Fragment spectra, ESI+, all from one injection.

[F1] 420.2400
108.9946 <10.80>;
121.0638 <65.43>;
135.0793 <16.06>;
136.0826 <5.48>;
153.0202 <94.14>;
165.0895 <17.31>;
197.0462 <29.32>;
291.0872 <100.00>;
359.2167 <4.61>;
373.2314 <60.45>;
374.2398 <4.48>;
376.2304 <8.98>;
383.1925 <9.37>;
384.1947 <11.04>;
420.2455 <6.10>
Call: Fragments with one fitting formula: 135.0793 C9H11O+, 121.0638 C8H9O+. Eluted at 11.6 min.

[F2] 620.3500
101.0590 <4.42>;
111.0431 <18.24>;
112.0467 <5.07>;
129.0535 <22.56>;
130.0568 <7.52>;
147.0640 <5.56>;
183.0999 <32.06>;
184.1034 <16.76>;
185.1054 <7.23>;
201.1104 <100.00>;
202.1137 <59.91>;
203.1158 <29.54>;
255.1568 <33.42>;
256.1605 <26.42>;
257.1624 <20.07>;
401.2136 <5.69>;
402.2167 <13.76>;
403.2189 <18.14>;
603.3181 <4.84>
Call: [M+NH4]+ of C30H48O12; best candidate, uncertain: (AA-BD)3 cyclic, O=C1CCCCC(=O)OCCCCOC(=O)CCCCC(=O)OCCCCOC(=O)CCCCC(=O)OCCCCO1. What was isolated is the M+2 isotope of that ion. (p = 0.69). Eluted at 11.7 min.

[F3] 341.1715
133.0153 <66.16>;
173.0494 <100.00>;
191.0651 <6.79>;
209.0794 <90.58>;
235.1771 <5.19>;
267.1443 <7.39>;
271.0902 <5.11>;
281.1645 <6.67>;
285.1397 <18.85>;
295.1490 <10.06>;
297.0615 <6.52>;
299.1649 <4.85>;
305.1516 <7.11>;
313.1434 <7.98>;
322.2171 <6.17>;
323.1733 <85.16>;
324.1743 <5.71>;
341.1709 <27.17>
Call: Composition C21H25O4+; not identified further. This scan alone may not settle the call. Some main peaks are unassigned, so the spectrum may be mixed. Eluted at 11.8 min.

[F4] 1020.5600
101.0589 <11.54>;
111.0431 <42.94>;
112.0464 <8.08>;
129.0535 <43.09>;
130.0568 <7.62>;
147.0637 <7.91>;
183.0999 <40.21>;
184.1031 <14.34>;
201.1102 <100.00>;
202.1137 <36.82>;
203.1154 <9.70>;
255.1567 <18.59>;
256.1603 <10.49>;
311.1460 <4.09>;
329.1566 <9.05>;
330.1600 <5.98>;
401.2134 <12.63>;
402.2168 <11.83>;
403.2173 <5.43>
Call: Fragments with one fitting formula: 129.0535 C6H9O3+, 111.0431 C6H7O2+, 101.0589 C5H9O2+. Eluted at 12.1 min.

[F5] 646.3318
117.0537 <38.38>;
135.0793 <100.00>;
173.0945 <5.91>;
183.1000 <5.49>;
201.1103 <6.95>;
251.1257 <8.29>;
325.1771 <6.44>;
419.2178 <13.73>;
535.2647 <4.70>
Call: Candidate ion formulas, none certain: C38H48NO8+ (98% of fragment height). If right, neutral C38H47NO8, [M+H]+. Under C38H48NO8+: assigned ions: 535.2647 C32H39O7+, 419.2178 C27H31O4+, 325.1771 C21H25O3+, 251.1257 C14H19O4+, 201.1103 C10H17O4+, 183.1000 C10H15O3+, 173.0945 C12H13O+, 135.0793 C9H11O+, 117.0537 C5H9O3+. Eluted at 12.1 min.

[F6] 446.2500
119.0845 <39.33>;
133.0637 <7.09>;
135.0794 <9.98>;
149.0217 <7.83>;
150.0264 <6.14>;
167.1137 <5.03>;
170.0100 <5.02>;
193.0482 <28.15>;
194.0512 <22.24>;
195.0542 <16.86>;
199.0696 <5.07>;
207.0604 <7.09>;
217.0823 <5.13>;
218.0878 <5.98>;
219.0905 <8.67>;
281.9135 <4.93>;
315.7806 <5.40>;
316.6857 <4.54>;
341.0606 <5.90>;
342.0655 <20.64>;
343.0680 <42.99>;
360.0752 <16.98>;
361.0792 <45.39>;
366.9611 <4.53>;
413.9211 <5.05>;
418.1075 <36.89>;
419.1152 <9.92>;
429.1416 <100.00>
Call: Fragments with one fitting formula: 149.0217 C8H5O3+, 135.0794 C9H11O+, 119.0845 C9H11+. Eluted at 12.2 min.

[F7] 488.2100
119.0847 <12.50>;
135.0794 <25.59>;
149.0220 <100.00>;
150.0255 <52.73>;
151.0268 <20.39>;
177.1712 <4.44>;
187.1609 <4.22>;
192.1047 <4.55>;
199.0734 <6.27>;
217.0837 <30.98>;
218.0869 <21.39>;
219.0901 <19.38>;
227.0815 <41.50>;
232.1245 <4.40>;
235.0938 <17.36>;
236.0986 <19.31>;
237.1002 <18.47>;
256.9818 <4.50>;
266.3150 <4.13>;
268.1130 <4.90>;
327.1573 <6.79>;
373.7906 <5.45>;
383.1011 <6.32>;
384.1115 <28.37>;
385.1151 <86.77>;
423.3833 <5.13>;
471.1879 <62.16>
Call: Fragments with one fitting formula: 135.0794 C9H11O+, 119.0847 C9H11+. Eluted at 12.8 min.

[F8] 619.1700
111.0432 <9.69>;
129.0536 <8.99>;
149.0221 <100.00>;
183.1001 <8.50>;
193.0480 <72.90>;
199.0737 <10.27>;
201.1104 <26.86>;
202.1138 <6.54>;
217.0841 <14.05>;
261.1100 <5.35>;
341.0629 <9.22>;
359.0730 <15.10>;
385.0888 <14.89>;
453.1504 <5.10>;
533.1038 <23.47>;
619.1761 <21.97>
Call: Fragments with one fitting formula: 129.0536 C6H9O3+, 111.0432 C6H7O2+. Eluted at 12.8 min.

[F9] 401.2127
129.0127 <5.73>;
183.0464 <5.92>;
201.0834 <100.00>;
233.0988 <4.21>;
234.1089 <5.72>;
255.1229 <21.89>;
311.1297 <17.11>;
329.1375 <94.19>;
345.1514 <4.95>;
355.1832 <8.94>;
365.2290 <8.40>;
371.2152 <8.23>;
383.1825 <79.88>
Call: Composition C20H33O8+; not identified further. This scan alone may not settle the call. Some main peaks are unassigned, so the spectrum may be mixed. Eluted at 13.1 min.

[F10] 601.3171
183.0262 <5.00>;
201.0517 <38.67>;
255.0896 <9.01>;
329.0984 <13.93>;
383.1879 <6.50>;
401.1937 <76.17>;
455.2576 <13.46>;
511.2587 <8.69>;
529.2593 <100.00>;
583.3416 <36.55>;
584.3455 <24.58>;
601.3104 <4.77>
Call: Composition C30H49O12+; not identified further. This scan alone may not settle the call. Some main peaks are unassigned, so the spectrum may be mixed. Eluted at 13.5 min.

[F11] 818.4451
101.0589 <15.89> <C5H9O2+>;
111.0431 <60.94> <C6H7O2+>;
129.0536 <53.42> <C6H9O3+>;
147.0640 <9.01> <C6H11O4+>;
183.1000 <53.86> <C10H15O3+>;
184.0719 <11.13> <C9H12O4+•>;
201.1104 <100.00> <C10H17O4+>;
255.1568 <24.78> <C14H23O4+>;
401.2141 <5.58> <C20H33O8+>
Call: C40H68NO16+; most likely C40H64O16 as [M+NH4]+. No structure assigned. (p = 0.72). Eluted at 13.6 min.
Possible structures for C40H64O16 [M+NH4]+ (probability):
- O=C1CCCCC(=O)OCCCCOC(=O)CCCCC(=O)OCCCCOC(=O)CCCCC(=O)OCCCCOC(=O)CCCCC(=O)OCCCCO1: 0.36
- something else: 0.64

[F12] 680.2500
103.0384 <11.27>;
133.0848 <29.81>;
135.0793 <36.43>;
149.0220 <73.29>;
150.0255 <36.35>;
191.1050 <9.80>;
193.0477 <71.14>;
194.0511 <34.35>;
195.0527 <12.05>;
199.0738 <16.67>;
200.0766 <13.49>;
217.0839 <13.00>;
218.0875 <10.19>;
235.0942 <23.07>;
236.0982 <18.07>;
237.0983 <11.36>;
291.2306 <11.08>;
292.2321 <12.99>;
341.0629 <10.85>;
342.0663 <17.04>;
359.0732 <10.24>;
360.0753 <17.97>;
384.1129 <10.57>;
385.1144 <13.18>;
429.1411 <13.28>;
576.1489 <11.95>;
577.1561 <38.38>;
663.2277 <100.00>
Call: Fragments with one fitting formula: 135.0793 C9H11O+, 133.0848 C6H13O3+, 103.0384 C4H7O3+. Possible markers: 133.0848 (polyethylene glycol unit). Eluted at 14.3 min.

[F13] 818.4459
101.0590 <7.17> <C5H9O2+>;
111.0433 <31.69> <C6H7O2+>;
129.0537 <35.30> <C6H9O3+>;
147.0640 <6.02> <C6H11O4+>;
183.1002 <37.99> <C10H15O3+>;
184.0720 <12.41> <C9H12O4+•>;
201.1105 <100.00> <C10H17O4+>;
255.1570 <23.97> <C14H23O4+>;
311.1467 <6.05> <C16H23O6+>;
329.1570 <10.65> <C16H25O7+>;
383.2038 <4.91> <C20H31O7+>;
401.2139 <20.32> <C20H33O8+>
Call: C40H68NO16+; most likely C40H64O16 as [M+NH4]+. No structure assigned. (p = 0.73). Eluted at 14.7 min.
Possible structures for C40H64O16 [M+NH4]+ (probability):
- O=C1CCCCC(=O)OCCCCOC(=O)CCCCC(=O)OCCCCOC(=O)CCCCC(=O)OCCCCOC(=O)CCCCC(=O)OCCCCO1: 0.36
- something else: 0.64

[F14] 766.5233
121.0637 <16.15> <C8H9O+>;
131.0689 <9.99> <C6H11O3+>;
133.0847 <100.00> <C6H13O3+>;
135.0796 <5.86> <C9H11O+>;
147.0792 <17.21> <C10H11O+>;
149.0946 <5.41> <C10H13O+>;
163.1091 <5.83>;
165.0895 <16.46> <C10H13O2+>;
175.0942 <5.37> <C8H15O4+>;
177.1104 <18.75> <C8H17O4+>;
184.0715 <11.79> <C9H12O4+•>;
191.1038 <5.04>;
209.1147 <4.78> <C12H17O3+>;
247.2031 <49.73> <C17H27O+>;
273.2195 <5.93> <C19H29O+>;
289.2500 <4.93> <C20H33O+>;
291.2292 <64.60> <C19H31O2+>
Call: [M+NH4]+ of C39H72O13; a weak lead is CCCCCCCCCc1ccc(OCCOCCOCCOCCOCCOCCOCCOCCOCCOCCOCCOCCO)cc1 or something close to it. (p = 0.52). Eluted at 15.0 min.
Possible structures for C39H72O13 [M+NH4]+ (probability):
- CCCCCCCCCc1ccc(OCCOCCOCCOCCOCCOCCOCCOCCOCCOCCOCCOCCO)cc1: 0.32
- CCC(C)CCC(CC)c1ccc(OCCOCCOCCOCCOCCOCCOCCOCCOCCOCCOCCOCCO)cc1: 0.04
- CCCCCCC(C)(C)c1ccc(OCCOCCOCCOCCOCCOCCOCCOCCOCCOCCOCCOCCO)cc1: 0.03
- something else: 0.61

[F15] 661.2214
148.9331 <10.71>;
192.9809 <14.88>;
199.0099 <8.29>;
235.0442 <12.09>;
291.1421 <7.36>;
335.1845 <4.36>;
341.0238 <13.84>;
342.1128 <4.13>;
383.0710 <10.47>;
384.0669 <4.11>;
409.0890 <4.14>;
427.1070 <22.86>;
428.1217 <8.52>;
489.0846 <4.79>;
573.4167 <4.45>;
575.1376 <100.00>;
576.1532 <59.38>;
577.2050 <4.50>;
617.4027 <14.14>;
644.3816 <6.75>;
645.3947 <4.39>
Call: Tentative composition C36H37O12+. This scan alone may not settle the call. Some main peaks are unassigned, so the spectrum may be mixed. Eluted at 15.3 min.

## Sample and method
Source: Homo sapiens
Acquired on: LTQ Orbitrap Velos
Preparation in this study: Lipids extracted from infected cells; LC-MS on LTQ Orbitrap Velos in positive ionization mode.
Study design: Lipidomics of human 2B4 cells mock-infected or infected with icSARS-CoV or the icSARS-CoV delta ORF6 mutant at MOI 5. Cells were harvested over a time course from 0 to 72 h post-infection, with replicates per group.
Material: cells
Treatment: icSARS-CoV delta ORF6 mutant infection
Dose: MOI 5
Time: 24 h post-infection
Method: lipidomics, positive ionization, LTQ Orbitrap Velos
Strain: 2B4
Study: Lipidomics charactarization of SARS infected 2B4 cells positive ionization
